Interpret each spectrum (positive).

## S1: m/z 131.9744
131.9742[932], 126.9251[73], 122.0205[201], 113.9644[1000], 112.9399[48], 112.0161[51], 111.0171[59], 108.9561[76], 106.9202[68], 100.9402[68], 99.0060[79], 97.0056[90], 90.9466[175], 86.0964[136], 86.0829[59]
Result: Likely inorganic or metal-containing ion. Retention time: 11.3 min.

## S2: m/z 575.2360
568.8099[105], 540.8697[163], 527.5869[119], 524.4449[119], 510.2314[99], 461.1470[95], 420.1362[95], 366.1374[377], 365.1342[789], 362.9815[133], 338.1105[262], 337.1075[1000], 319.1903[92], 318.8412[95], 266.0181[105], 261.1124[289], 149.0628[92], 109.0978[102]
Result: Tentative formulas, best first: C30H36N2NaO8+ (score 0.11, explains 64%). Retention time: 12.3 min.

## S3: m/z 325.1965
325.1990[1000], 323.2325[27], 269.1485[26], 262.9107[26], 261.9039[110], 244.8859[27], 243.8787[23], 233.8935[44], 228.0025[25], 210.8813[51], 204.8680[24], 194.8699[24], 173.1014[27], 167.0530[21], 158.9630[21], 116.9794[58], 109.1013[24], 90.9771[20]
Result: Fragments with one fitting formula: 109.1013 C8H13+. Retention time: 9.6 min.

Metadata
Species: Homo sapiens
Mass spectrometer: maXis
Material: feces
Title: Danone fermentation study
Accession: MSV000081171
